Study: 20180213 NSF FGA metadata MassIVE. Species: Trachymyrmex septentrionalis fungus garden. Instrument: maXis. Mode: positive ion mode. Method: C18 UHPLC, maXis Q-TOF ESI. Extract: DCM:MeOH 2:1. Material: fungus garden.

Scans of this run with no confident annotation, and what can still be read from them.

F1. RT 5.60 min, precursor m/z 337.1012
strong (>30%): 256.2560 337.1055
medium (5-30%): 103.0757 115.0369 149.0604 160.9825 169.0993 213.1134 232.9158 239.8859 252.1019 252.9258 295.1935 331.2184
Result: Tentative composition C18H18NaO5+. This ion alone may not settle the call.

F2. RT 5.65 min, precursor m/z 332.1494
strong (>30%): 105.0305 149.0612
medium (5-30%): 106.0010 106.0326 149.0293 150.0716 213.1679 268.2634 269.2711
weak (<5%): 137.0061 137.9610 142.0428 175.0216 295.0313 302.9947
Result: Composition C18H22NO5+; not identified further. This scan alone may not settle the call. Much of the strong signal is not assigned to this ion.

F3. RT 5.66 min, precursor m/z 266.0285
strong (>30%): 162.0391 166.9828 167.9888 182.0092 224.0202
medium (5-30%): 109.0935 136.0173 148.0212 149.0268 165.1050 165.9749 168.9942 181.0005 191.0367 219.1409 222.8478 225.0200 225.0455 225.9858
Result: [M+H]+ of C12H11NO2S2, probably 3-(1,3-Benzothiazol-2-ylthio)pentane-2,4-dione, CC(=O)C(Sc1nc2ccccc2s1)C(C)=O.
Fragment ions: m/z 224.0202 C10H10NOS2+ (C2H2O lost); m/z 182.0092 C8H8NS2+ (C4H4O2 lost); m/z 148.0212 C8H6NS+
Structure candidates for C12H11NO2S2 [M+H]+, most likely first: 3-(1,3-Benzothiazol-2-ylthio)pentane-2,4-dione, CC(=O)C(Sc1nc2ccccc2s1)C(C)=O 72%; not listed 28%
